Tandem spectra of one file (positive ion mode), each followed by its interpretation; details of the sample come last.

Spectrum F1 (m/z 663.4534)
439.2037 14 C26H32O4P+
495.2661 100 C30H40O4P+
496.2691 14
551.3295 79 C34H48O4P+
552.3329 12
607.3920 23 C38H56O4P+ (loss of C4H8)
608.3957 4
663.4542 2 C42H64O4P+ precursor
Annotation: Tentatively Tris(2,4-di-tert-butylphenyl)phosphate, CC(C)(C)c1ccc(OP(=O)(Oc2ccc(C(C)(C)C)cc2C(C)(C)C)Oc2ccc(C(C)(C)C)cc2C(C)(C)C)c(C(C)(C)C)c1 (C42H63O4P, [M+H]+). Likely class: Organic phosphoric acids and derivatives. Retention 58.5 min.
Possible structures for C42H63O4P [M+H]+ (probability): Tris(2,4-di-tert-butylphenyl)phosphate, CC(C)(C)c1ccc(OP(=O)(Oc2ccc(C(C)(C)C)cc2C(C)(C)C)Oc2ccc(C(C)(C)C)cc2C(C)(C)C)c(C(C)(C)C)c1: 0.64; none of these: 0.36

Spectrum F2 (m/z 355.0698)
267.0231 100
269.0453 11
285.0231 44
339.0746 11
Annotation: Reads as siloxane background ion. A better scan would help confirm this. Retention 58.5 min.

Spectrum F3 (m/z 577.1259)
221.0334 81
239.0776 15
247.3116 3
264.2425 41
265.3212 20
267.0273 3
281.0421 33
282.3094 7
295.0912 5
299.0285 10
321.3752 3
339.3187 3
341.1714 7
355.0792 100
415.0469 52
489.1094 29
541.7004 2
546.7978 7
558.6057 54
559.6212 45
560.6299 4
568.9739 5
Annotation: Reads as siloxane background ion. A better scan would help confirm this. Retention 58.5 min.

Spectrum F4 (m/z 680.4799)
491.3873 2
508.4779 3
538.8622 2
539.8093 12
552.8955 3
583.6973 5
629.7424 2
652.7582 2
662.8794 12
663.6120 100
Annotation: Tentative composition C42H67NO4P+. This ion alone may not settle the call. Some main peaks are unassigned, so the spectrum may be mixed. Retention 58.6 min.

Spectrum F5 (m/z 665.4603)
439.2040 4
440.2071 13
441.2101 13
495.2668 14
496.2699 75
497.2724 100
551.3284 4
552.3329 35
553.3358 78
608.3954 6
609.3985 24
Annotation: Tentative composition C42H64O4P+. What was isolated is the M+2 isotope of that ion. Retention 58.6 min.

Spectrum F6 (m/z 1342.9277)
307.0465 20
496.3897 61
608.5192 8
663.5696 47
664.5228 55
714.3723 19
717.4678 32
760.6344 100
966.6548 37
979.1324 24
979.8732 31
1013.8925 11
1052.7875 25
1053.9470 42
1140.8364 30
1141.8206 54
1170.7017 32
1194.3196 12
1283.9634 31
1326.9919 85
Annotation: Ion formula C84H130NO8P2+; adduct and structure open. This ion alone may not settle the call. Some main peaks are unassigned, so the spectrum may be mixed. Retention 58.6 min.

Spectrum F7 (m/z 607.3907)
383.1407 3
439.2034 25 C26H32O4P+
495.2658 100 C30H40O4P+
551.3293 29 C34H48O4P+ (loss of C4H8)
607.3921 2 C38H56O4P+ precursor
Annotation: Likely formula C38H55O4P ([M+H]+, ion C38H56O4P+). Retention 58.6 min.
Possible structures for C38H55O4P [M+H]+ (probability): CC(C)(C)c1ccc(OP(=O)(Oc2ccc(C(C)(C)C)cc2C(C)(C)C)Oc2ccc(C(C)(C)C)cc2C(C)(C)C)cc1 (in silico): 0.16; (2-tert-butylphenyl) bis(2,4-ditert-butylphenyl) phosphate, CC(C)(C)c1ccc(OP(=O)(Oc2ccccc2C(C)(C)C)Oc2ccc(C(C)(C)C)cc2C(C)(C)C)c(C(C)(C)C)c1: 0.04; none of these: 0.80

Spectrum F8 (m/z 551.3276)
327.0786 22 C18H16O4P+
328.0822 3
383.1412 68 C22H24O4P+
384.1447 12
439.2037 100 C26H32O4P+
440.2073 21
495.2666 63 C30H40O4P+ (loss of C4H8)
496.2698 17
Annotation: [M+H]+ of C34H47O4P; a weak lead is bis(2,4-ditert-butylphenyl) phenyl phosphate, CC(C)(C)c1ccc(OP(=O)(Oc2ccccc2)Oc2ccc(C(C)(C)C)cc2C(C)(C)C)c(C(C)(C)C)c1 or something close to it. Likely class: Organic phosphoric acids and derivatives. Retention 58.6 min.
Possible structures for C34H47O4P [M+H]+ (probability): bis(2,4-ditert-butylphenyl) phenyl phosphate, CC(C)(C)c1ccc(OP(=O)(Oc2ccccc2)Oc2ccc(C(C)(C)C)cc2C(C)(C)C)c(C(C)(C)C)c1: 0.33; none of these: 0.67

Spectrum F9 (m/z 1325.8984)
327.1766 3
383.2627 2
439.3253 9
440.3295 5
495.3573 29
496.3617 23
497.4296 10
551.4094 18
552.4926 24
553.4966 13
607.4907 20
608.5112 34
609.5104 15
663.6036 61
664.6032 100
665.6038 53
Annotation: Tentative composition C84H127O8P2+. This ion alone may not settle the call. Some main peaks are unassigned, so the spectrum may be mixed. Retention 58.7 min.

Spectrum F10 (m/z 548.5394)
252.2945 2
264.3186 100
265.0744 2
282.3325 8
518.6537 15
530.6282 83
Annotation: Ion formula C36H70NO2+; adduct and structure open. A better scan would help confirm this. Some main peaks are unassigned, so the spectrum may be mixed. Retention 58.7 min.

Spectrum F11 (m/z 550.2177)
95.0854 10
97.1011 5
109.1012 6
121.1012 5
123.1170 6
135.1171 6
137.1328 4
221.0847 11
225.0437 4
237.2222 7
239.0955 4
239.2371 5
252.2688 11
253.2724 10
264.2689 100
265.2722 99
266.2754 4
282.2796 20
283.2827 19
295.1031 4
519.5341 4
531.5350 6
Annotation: Reads as siloxane background ion. A better scan would help confirm this. Retention 58.8 min.

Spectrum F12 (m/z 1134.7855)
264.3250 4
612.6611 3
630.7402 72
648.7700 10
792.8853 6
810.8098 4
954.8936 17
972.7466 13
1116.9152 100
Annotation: Tentative composition C60H112NO18+. A better scan would help confirm this. Some main peaks are unassigned, so the spectrum may be mixed. Retention 58.8 min.

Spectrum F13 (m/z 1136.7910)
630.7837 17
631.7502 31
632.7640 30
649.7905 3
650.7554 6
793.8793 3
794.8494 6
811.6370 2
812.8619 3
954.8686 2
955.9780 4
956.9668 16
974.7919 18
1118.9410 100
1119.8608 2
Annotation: Tentative composition C60H112NO18+. What was isolated is the M+2 isotope of that ion. Retention 58.9 min.

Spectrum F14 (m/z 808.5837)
146.9819 45 C2H5NaO4P+
184.0735 100
467.2537 3
603.5349 25
625.5166 75
626.5217 3
749.5089 47 C41H75NaO8P+ (loss of C3H9N)
750.5165 2
808.5826 30 C44H84NNaO8P+ precursor
Annotation: Tentative composition C44H84NNaO8P+. Likely class: Glycerophospholipids. A better scan would help confirm this. Retention 58.9 min.

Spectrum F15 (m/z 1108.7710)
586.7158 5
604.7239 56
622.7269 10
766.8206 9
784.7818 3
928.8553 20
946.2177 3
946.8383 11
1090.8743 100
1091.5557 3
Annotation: Tentative composition C58H110NO18+. A better scan would help confirm this. Some main peaks are unassigned, so the spectrum may be mixed. Retention 58.9 min.

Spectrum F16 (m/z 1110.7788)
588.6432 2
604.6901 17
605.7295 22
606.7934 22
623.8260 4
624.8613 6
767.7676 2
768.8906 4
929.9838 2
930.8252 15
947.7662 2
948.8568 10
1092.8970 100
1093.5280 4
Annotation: Tentative composition C58H110NO18+. What was isolated is the M+2 isotope of that ion. Retention 59.0 min.

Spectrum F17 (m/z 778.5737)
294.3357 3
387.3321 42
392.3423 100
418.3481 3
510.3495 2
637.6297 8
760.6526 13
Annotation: Ion formula C45H81NO7P+; adduct and structure open. A better scan would help confirm this. Retention 59.0 min.

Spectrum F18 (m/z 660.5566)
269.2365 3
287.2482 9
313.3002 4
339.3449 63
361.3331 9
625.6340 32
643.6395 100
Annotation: Reads as inorganic or metal-containing ion. Retention 59.3 min.

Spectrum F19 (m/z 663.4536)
439.2036 14 C26H32O4P+
495.2661 100 C30H40O4P+
551.3294 71 C34H48O4P+
607.3918 20 C38H56O4P+ (loss of C4H8)
Annotation: Likely Tris(2,4-di-tert-butylphenyl)phosphate, CC(C)(C)c1ccc(OP(=O)(Oc2ccc(C(C)(C)C)cc2C(C)(C)C)Oc2ccc(C(C)(C)C)cc2C(C)(C)C)c(C(C)(C)C)c1 (C42H63O4P, [M+H]+). Likely class: Organic phosphoric acids and derivatives. Retention 59.5 min.
Possible structures for C42H63O4P [M+H]+ (probability): Tris(2,4-di-tert-butylphenyl)phosphate, CC(C)(C)c1ccc(OP(=O)(Oc2ccc(C(C)(C)C)cc2C(C)(C)C)Oc2ccc(C(C)(C)C)cc2C(C)(C)C)c(C(C)(C)C)c1: 0.80; tris(3,5-ditert-butylphenyl) phosphate, CC(C)(C)c1cc(OP(=O)(Oc2cc(C(C)(C)C)cc(C(C)(C)C)c2)Oc2cc(C(C)(C)C)cc(C(C)(C)C)c2)cc(C(C)(C)C)c1: 0.04; none of these: 0.16

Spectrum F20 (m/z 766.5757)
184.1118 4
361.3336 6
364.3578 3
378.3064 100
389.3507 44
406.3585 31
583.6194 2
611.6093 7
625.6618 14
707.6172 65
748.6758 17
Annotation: Ion formula C44H81NO7P+; adduct and structure open. A better scan would help confirm this. Retention 59.6 min.

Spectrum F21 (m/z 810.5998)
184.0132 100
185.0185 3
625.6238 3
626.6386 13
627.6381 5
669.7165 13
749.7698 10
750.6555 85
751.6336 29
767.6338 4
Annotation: Tentative composition C46H85NO8P+. Retention 59.8 min.

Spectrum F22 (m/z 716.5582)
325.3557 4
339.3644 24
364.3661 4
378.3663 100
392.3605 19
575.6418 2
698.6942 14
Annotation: Ion formula C40H79NO7P+; adduct and structure open. A better scan would help confirm this. Some main peaks are unassigned, so the spectrum may be mixed. Retention 59.9 min.

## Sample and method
Organism or sample type: Homo sapiens
Mass spectrometer: LTQ Orbitrap Velos
Material: primary lung fibroblasts
Method: lipidomics LC-MS/MS, positive mode, HSS T3, LTQ Orbitrap Velos
Treatment: icMERS-CoV infection
Time: 36 h
Study: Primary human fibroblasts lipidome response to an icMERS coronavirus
